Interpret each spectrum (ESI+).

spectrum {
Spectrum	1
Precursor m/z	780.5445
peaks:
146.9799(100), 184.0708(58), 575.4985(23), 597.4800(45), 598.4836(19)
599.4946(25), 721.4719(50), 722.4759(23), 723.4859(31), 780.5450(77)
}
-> Precursor loses C3H9N to 721.4719. RT 566 s.

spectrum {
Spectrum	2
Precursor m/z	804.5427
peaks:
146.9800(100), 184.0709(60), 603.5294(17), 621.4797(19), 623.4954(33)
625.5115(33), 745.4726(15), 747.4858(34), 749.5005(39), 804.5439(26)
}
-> Precursor loses C3H9N to 745.4726. RT 571 s.

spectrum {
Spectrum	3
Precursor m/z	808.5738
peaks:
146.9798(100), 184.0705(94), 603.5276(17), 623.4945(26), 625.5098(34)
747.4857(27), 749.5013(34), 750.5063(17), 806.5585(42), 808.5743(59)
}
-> Precursor loses C3H9N to 749.5013. RT 574 s.

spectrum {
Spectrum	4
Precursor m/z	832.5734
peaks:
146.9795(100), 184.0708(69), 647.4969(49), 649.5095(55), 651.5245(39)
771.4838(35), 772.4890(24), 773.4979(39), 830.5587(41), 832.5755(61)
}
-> Precursor loses C3H9N to 773.4979. RT 578 s.

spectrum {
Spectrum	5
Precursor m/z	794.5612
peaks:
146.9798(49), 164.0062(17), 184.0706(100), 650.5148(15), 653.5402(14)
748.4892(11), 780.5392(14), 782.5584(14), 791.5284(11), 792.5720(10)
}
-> Ion formula probably C45H79NO8P+. The selected precursor is its M+2 isotope peak. RT 579 s.

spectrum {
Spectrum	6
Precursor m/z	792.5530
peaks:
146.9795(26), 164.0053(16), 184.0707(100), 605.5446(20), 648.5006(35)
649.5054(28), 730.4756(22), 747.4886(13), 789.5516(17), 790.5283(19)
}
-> Ion formula probably C45H79NO8P+. RT 580 s.

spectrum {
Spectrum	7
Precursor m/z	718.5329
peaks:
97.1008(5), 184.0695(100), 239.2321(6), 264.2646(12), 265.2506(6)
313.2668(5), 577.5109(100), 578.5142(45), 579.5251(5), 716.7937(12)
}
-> Ion formula probably C39H77NO8P+. Another ion of the same compound would help confirm this. RT 585 s.
Peaks: 97.1008 = C7H13+

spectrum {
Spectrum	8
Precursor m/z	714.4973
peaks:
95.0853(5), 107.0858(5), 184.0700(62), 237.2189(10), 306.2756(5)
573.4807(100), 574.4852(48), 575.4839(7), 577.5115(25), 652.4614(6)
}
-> Precursor loses C2H8NO4P to 573.4807. Small ions: 95.0853 C7H11+. RT 592 s.

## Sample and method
Species: Mus musculus
Mass spectrometer: impact
Preparation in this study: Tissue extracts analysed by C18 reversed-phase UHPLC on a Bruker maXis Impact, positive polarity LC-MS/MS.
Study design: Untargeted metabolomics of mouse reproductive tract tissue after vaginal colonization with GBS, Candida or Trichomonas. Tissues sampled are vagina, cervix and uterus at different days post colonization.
Method: C18 RP-UHPLC positive maXis Impact
Material: vagina
Treatment: GBS colonization
Tags: SEED Grants, Mouse, Metabolomics, Vaginal Microbiome
